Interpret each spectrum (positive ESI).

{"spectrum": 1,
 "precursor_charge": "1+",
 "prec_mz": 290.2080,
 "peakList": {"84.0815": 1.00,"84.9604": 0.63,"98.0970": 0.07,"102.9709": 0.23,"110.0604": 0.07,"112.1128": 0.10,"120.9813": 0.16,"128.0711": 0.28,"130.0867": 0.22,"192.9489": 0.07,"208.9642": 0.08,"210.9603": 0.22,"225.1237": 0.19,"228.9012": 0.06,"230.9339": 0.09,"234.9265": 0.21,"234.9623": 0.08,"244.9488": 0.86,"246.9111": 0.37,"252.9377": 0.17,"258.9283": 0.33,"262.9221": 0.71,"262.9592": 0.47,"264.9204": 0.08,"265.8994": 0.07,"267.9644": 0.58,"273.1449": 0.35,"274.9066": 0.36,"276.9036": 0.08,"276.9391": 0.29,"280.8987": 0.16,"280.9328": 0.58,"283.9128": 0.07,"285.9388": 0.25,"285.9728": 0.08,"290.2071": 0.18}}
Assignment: Small ions: 130.0867 C6H12NO2+, 128.0711 C6H10NO2+, 112.1128 C7H14N+, 110.0604 C6H8NO+, 98.0970 C6H12N+, 84.0815 C5H10N+. Commonly read as 84.0815 (lysine or pipecolate immonium), though other structures fit. RT = 35 s

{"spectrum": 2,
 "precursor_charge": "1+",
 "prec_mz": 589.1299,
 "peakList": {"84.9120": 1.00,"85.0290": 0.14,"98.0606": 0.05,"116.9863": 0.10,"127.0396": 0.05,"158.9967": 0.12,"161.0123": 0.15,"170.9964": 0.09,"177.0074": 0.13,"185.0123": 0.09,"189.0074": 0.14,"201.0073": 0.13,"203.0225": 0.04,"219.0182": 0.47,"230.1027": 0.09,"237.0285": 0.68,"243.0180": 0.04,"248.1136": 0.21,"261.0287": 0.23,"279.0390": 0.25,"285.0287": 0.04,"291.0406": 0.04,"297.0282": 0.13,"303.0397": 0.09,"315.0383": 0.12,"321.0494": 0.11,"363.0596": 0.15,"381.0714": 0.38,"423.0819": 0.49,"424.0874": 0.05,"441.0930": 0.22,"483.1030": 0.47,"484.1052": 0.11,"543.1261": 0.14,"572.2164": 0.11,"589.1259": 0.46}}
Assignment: Mass differences fit CH2O2 to 543.1261. Small ions: 85.0290 C4H5O2+. RT = 40 s

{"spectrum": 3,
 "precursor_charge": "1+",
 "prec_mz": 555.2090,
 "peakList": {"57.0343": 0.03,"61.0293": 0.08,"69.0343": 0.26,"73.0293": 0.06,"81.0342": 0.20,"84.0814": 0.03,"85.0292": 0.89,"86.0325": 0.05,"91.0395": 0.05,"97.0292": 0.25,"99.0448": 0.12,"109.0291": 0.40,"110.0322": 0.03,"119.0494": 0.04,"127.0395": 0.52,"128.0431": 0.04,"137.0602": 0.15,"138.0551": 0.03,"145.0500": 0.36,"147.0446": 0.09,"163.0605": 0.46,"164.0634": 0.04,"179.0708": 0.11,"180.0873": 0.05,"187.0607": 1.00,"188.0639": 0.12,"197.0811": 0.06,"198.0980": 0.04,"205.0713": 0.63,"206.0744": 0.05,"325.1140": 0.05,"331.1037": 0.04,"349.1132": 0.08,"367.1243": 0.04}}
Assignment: Best ion formula, uncertain: C26H35O13+. (p = 0.58). RT = 59 s.
Peaks: 367.1243 = C14H23O11+ | 325.1140 = C12H21O10+ | 205.0713 = C8H13O6+ | 197.0811 = C10H13O4+ | 187.0607 = C8H11O5+ | 179.0708 = C10H11O3+ | 163.0605 = C6H11O5+ | 147.0446 = C9H7O2+ | 145.0500 = C6H9O4+ | 137.0602 = C8H9O2+ | 127.0395 = C6H7O3+ | 109.0291 = C6H5O2+ | 99.0448 = C5H7O2+ | 97.0292 = C5H5O2+ | 91.0395 = C3H7O3+ | 85.0292 = C4H5O2+ | 81.0342 = C5H5O+ | 73.0293 = C3H5O2+ | 69.0343 = C4H5O+ | 61.0293 = C2H5O2+

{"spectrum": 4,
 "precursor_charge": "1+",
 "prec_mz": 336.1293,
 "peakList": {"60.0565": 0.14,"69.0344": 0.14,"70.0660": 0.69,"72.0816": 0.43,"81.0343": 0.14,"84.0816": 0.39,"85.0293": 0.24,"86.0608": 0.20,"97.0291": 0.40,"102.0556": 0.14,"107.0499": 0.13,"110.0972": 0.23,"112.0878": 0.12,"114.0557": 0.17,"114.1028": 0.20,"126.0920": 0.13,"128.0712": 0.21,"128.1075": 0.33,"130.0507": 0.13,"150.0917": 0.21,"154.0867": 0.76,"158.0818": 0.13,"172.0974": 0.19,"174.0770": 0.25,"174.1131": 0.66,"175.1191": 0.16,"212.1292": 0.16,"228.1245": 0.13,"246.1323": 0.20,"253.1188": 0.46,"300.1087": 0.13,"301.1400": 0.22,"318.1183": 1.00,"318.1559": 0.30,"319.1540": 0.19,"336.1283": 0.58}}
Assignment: Mass differences fit 2 H2O to 300.1087, C6H10O5 to 174.0770. Small ions: 174.1131 C8H16NO3+, 174.0770 C7H12NO4+, 172.0974 C8H14NO3+, 158.0818 C7H12NO3+, 154.0867 C8H12NO2+, 130.0507 C5H8NO3+, 128.1075 C7H14NO+, 128.0712 C6H10NO2+, 126.0920 C7H12NO+, 114.1028 C5H12N3+, 114.0557 C5H8NO2+, 112.0878 C5H10N3+, 110.0972 C7H12N+, 107.0499 C7H7O+, 102.0556 C4H8NO2+, 97.0291 C5H5O2+, 86.0608 C4H8NO+, 85.0293 C4H5O2+, 84.0816 C5H10N+, 81.0343 C5H5O+, 72.0816 C4H10N+. Commonly read as 84.0816 (lysine or pipecolate immonium), though other structures fit. RT = 65 s

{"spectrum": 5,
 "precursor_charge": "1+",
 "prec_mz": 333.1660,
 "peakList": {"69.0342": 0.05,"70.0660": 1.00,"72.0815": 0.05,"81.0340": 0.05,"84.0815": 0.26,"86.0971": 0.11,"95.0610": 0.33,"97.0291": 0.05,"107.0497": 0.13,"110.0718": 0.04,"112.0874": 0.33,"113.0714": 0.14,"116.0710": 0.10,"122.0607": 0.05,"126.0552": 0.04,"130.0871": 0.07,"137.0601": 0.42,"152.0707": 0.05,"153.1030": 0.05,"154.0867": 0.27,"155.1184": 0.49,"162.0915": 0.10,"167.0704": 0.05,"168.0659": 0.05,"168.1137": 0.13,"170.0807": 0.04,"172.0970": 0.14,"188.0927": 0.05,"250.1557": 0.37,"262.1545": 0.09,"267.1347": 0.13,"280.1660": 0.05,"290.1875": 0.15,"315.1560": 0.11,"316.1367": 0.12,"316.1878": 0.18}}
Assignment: Mass differences fit H2O to 315.1560. Small ions: 168.1137 C8H14N3O+, 155.1184 C8H15N2O+, 154.0867 C8H12NO2+, 153.1030 C8H13N2O+, 130.0871 C6H12NO2+, 116.0710 C5H10NO2+, 113.0714 C5H9N2O+, 112.0874 C5H10N3+, 107.0497 C7H7O+, 97.0291 C5H5O2+, 95.0610 C5H7N2+, 86.0971 C5H12N+, 84.0815 C5H10N+, 81.0340 C5H5O+, 72.0815 C4H10N+. Commonly read as 84.0815 (lysine or pipecolate immonium), though other structures fit. RT = 77 s

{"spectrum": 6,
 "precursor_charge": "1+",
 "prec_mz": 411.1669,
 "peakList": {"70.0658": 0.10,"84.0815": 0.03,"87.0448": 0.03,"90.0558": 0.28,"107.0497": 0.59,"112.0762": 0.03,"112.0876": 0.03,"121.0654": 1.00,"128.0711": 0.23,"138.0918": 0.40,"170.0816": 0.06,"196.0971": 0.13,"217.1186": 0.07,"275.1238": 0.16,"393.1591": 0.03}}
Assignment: Best ion formula, uncertain: C21H23N4O5+. (p = 0.62). RT = 79 s.
Peaks: 217.1186 = C9H17N2O4+ | 196.0971 = C10H14NO3+ | 170.0816 = C8H12NO3+ | 138.0918 = C8H12NO+ | 128.0711 = C6H10NO2+ | 121.0654 = C8H9O+ | 107.0497 = C7H7O+ | 90.0558 = C3H8NO2+ | 70.0658 = C4H8N+

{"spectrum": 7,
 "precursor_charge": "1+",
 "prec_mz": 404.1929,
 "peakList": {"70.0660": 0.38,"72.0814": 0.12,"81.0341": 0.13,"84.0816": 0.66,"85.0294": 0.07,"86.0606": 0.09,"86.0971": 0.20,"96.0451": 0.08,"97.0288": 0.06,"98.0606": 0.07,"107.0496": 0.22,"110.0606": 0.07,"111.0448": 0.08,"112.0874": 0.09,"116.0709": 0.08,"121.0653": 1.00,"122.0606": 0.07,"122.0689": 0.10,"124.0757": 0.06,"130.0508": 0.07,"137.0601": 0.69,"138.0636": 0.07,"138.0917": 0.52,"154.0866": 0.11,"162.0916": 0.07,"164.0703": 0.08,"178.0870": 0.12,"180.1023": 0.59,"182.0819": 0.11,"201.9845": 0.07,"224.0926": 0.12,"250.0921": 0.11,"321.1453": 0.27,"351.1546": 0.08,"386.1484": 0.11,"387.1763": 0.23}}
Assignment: Formula candidates: C19H34NO4S2+ (72% of fragment height); C18H30NO9+ (66% of fragment height). If right, neutral C19H33NO4S2, [M+H]+. Under C19H34NO4S2+: assigned ions: 224.0926 C11H14NO4+, 182.0819 C9H12NO3+, 180.1023 C10H14NO2+, 178.0870 C10H12NO2+, 162.0916 C10H12NO+, 154.0866 C8H12NO2+, 138.0917 C8H12NO+, 137.0601 C8H9O2+, 130.0508 C5H8NO3+, 124.0757 C7H10NO+, 122.0606 C7H8NO+, 121.0653 C8H9O+, 116.0709 C5H10NO2+, 111.0448 C6H7O2+, 110.0606 C6H8NO+, 107.0496 C7H7O+, 98.0606 C5H8NO+, 97.0288 C5H5O2+, 96.0451 C5H6NO+, 86.0971 C5H12N+, 86.0606 C4H8NO+, 85.0294 C4H5O2+, 84.0816 C5H10N+, 81.0341 C5H5O+, 72.0814 C4H10N+, 70.0660 C4H8N+. RT = 84 s

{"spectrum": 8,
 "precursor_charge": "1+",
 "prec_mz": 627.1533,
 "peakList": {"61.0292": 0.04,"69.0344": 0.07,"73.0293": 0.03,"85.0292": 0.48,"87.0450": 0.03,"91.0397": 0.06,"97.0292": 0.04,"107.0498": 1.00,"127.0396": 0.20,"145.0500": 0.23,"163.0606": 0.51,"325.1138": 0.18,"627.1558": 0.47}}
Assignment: Small ions: 145.0500 C6H9O4+, 127.0396 C6H7O3+, 107.0498 C7H7O+, 91.0397 C3H7O3+, 85.0292 C4H5O2+. Formula candidates: C25H32NaO17+ (85% of fragment height); C22H31N2O19+ (85% of fragment height). RT = 84 s

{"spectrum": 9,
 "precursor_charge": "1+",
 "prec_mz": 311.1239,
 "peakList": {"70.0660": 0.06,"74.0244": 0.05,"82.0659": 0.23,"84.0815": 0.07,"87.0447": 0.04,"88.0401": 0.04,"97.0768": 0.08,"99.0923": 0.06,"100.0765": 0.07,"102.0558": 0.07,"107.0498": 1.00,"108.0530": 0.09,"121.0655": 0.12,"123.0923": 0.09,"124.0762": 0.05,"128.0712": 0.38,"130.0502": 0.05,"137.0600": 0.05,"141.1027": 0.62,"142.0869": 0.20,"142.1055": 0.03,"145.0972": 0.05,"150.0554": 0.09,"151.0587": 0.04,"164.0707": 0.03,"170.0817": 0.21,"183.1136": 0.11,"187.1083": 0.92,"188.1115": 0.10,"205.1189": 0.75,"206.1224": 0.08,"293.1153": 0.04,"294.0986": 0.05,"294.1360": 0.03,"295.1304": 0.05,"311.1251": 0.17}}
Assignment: Best ion formula, uncertain: C14H19N2O6+. A better scan would help confirm this. (p = 0.73). RT = 85 s.
Peaks: 311.1251 = precursor | 294.0986 = C14H16NO6+ loss of NH3 | 187.1083 = C8H15N2O3+ | 183.1136 = C9H15N2O2+ | 170.0817 = C8H12NO3+ | 150.0554 = C8H8NO2+ | 145.0972 = C6H13N2O2+ | 142.0869 = C7H12NO2+ | 141.1027 = C7H13N2O+ | 137.0600 = C8H9O2+ | 130.0502 = C5H8NO3+ | 128.0712 = C6H10NO2+ | 124.0762 = C7H10NO+ | 123.0923 = C7H11N2+ | 121.0655 = C8H9O+ | 107.0498 = C7H7O+ | 102.0558 = C4H8NO2+ | 100.0765 = C5H10NO+ | 99.0923 = C5H11N2+ | 97.0768 = C5H9N2+ | 88.0401 = C3H6NO2+ | 84.0815 = C5H10N+ | 82.0659 = C5H8N+ | 74.0244 = C2H4NO2+ | 70.0660 = C4H8N+

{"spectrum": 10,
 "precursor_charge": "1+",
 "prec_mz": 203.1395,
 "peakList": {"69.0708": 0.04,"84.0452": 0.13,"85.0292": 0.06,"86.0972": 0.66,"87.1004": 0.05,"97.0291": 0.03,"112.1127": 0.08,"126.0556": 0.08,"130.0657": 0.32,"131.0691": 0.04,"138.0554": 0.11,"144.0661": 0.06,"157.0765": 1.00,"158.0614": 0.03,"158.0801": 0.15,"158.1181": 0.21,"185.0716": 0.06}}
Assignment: Best ion formula, uncertain: C9H19N2O3+. The call may need more than this one scan. RT = 90 s

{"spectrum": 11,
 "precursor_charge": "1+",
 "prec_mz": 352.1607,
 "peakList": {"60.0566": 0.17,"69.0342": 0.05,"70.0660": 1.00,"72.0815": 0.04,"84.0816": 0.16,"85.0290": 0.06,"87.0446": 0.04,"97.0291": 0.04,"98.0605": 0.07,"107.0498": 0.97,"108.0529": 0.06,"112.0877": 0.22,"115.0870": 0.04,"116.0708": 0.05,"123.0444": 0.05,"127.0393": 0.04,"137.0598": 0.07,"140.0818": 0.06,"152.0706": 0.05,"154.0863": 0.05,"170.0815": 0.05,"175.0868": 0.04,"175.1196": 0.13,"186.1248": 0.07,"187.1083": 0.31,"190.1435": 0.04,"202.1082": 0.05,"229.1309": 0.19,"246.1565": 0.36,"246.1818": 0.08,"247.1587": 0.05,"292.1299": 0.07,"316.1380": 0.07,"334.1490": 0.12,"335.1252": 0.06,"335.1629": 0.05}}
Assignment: Best ion formula, uncertain: C14H26NO9+. Another ion of the same compound would help confirm this. (p = 0.85). RT = 99 s.
Peaks: 202.1082 = C9H16NO4+ | 170.0815 = C8H12NO3+ | 154.0863 = C8H12NO2+ | 152.0706 = C8H10NO2+ | 137.0598 = C8H9O2+ | 127.0393 = C6H7O3+ | 123.0444 = C7H7O2+ | 116.0708 = C5H10NO2+ | 107.0498 = C7H7O+ | 98.0605 = C5H8NO+ | 97.0291 = C5H5O2+ | 87.0446 = C4H7O2+ | 85.0290 = C4H5O2+ | 84.0816 = C5H10N+ | 72.0815 = C4H10N+ | 70.0660 = C4H8N+ | 69.0342 = C4H5O+

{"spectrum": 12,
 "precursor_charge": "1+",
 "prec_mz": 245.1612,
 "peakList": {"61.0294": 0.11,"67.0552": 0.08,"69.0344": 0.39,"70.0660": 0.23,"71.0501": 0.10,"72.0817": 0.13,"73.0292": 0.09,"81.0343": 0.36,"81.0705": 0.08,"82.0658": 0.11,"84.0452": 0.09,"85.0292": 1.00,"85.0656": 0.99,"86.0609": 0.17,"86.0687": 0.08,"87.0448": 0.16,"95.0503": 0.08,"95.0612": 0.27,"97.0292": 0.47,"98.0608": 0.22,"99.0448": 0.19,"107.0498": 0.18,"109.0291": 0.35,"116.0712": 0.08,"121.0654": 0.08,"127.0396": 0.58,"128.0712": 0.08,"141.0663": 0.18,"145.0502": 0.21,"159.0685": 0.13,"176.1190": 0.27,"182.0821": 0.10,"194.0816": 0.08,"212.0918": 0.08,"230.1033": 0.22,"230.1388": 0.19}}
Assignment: Small ions: 141.0663 C6H9N2O2+, 128.0712 C6H10NO2+, 121.0654 C8H9O+, 116.0712 C5H10NO2+, 107.0498 C7H7O+, 98.0608 C5H8NO+, 95.0612 C5H7N2+, 86.0609 C4H8NO+, 85.0656 C5H9O+, 84.0452 C4H6NO+, 82.0658 C5H8N+, 81.0705 C6H9+, 81.0343 C5H5O+. RT = 109 s

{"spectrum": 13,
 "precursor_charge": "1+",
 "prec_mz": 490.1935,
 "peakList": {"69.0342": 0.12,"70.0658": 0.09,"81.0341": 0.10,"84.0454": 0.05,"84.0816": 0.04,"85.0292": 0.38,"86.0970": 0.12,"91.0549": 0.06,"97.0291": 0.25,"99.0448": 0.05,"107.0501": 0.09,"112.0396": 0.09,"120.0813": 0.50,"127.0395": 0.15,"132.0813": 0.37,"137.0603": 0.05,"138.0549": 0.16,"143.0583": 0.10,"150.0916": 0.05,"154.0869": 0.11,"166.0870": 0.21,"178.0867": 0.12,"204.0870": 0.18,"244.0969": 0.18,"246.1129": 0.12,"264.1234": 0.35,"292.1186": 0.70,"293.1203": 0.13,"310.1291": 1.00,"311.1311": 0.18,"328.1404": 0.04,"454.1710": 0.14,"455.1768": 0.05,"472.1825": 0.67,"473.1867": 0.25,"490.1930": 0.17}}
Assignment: Ion C21H32NO12+, likely [M+H]+ of C21H31NO12; structure open. (p = 0.96). RT = 116 s.
Peaks: 490.1930 = precursor | 472.1825 = C21H30NO11+ loss of H2O | 328.1404 = C15H22NO7+ | 292.1186 = C15H18NO5+ | 246.1129 = C14H16NO3+ | 204.0870 = C8H14NO5+ | 178.0867 = C10H12NO2+ | 166.0870 = C9H12NO2+ | 154.0869 = C8H12NO2+ | 150.0916 = C9H12NO+ | 138.0549 = C7H8NO2+ | 137.0603 = C8H9O2+ | 132.0813 = C9H10N+ | 127.0395 = C6H7O3+ | 120.0813 = C8H10N+ | 112.0396 = C5H6NO2+ | 107.0501 = C7H7O+ | 99.0448 = C5H7O2+ | 97.0291 = C5H5O2+ | 91.0549 = C7H7+ | 86.0970 = C5H12N+ | 85.0292 = C4H5O2+ | 84.0816 = C5H10N+ | 84.0454 = C4H6NO+ | 81.0341 = C5H5O+ | 70.0658 = C4H8N+ | 69.0342 = C4H5O+
Structure candidates for C21H31NO12 [M+H]+, most likely first: O=C(O)C(Cc1ccccc1)NCC1(O)OCC(O)C(OC2OC(CO)C(O)C(O)C2O)C1O: 0.19 | O=C(O)C(Cc1ccccc1)NCC1(O)OC(CO)C(OC2OC(CO)C(O)C(O)C2O)C1O (in silico): 0.05 | not listed: 0.76

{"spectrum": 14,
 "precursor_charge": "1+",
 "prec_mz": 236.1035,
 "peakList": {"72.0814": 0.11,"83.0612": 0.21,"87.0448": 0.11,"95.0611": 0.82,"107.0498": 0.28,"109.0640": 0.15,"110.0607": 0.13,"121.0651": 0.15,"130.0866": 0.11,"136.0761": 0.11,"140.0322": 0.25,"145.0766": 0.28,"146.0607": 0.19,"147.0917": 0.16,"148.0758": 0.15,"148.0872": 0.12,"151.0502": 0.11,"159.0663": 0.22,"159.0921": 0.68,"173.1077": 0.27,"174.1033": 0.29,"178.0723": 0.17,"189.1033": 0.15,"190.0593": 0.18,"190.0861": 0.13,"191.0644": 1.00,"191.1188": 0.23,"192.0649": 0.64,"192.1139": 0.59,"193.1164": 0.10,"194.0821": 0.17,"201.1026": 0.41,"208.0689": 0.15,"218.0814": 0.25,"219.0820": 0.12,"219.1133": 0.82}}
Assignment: Best ion formula, uncertain: C11H14N3O3+. Another ion of the same compound would help confirm this. RT = 123 s

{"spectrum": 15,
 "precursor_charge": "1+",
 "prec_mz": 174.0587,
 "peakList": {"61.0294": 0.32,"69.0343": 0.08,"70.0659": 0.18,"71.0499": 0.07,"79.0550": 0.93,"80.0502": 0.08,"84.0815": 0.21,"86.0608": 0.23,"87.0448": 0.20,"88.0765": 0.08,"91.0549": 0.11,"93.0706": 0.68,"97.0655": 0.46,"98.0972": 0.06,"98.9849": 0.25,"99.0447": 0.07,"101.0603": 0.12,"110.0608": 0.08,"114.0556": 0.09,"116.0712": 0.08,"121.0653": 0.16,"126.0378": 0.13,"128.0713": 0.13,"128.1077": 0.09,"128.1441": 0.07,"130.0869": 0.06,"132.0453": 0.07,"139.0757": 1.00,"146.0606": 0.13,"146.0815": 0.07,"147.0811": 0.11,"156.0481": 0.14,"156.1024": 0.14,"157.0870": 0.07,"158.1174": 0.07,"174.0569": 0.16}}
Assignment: Best ion formula, uncertain: C7H12NO2S+. (p = 0.58). RT = 126 s.
Peaks: 156.0481 = C7H10NOS+ loss of H2O | 130.0869 = C6H12NO2+ loss of CS | 128.0713 = C6H10NO2+ loss of CH2S | 126.0378 = C6H8NS+ loss of CH4O2 | 116.0712 = C5H10NO2+ loss of C2H2S | 114.0556 = C5H8NO2+ loss of C2H4S | 110.0608 = C6H8NO+ loss of CH4OS | 101.0603 = C5H9O2+ loss of C2H3NS | 99.0447 = C5H7O2+ loss of C2H5NS | 98.0972 = C6H12N+ loss of CO2S | 97.0655 = C6H9O+ loss of CH3NOS | 93.0706 = C7H9+ loss of H3NO2S | 91.0549 = C7H7+ loss of H5NO2S | 88.0765 = C4H10NO+ loss of C3H2OS | 87.0448 = C4H7O2+ loss of C3H5NS | 86.0608 = C4H8NO+ loss of C3H4OS | 84.0815 = C5H10N+ loss of C2H2O2S | 80.0502 = C5H6N+ loss of C2H6O2S | 79.0550 = C6H7+ loss of CH5NO2S | 71.0499 = C4H7O+ | 70.0659 = C4H8N+ | 69.0343 = C4H5O+ | 61.0294 = C2H5O2+

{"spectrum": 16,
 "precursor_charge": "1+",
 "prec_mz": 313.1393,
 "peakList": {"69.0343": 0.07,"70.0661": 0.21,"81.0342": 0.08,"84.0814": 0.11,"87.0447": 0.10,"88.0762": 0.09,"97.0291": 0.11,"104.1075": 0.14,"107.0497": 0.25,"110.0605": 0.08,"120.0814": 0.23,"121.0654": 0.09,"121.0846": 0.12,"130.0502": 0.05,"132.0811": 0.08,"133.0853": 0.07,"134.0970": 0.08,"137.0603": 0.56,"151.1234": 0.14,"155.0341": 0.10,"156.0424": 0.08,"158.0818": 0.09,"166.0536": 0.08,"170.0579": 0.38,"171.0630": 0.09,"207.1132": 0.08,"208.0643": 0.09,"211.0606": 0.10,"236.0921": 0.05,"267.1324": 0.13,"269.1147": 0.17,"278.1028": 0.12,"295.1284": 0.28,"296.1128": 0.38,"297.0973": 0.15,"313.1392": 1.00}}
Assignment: Mass differences fit NH3 to 296.1128, H2O + NH3 to 278.1028, C8H13NO5 to 110.0605. Small ions: 158.0818 C7H12NO3+, 151.1234 C9H15N2+, 134.0970 C9H12N+, 132.0811 C9H10N+, 130.0502 C5H8NO3+, 121.0654 C8H9O+, 120.0814 C8H10N+, 110.0605 C6H8NO+, 107.0497 C7H7O+, 104.1075 C5H14NO+, 97.0291 C5H5O2+, 88.0762 C4H10NO+, 87.0447 C4H7O2+, 84.0814 C5H10N+, 81.0342 C5H5O+. Commonly read as 120.0814 (phenylalanine immonium), 104.1075 (choline), 84.0814 (lysine or pipecolate immonium), though other structures fit. RT = 134 s

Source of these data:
Organism or sample type: Cyrtopodium glutiniferum
MS platform: Q Exactive Plus
Preparation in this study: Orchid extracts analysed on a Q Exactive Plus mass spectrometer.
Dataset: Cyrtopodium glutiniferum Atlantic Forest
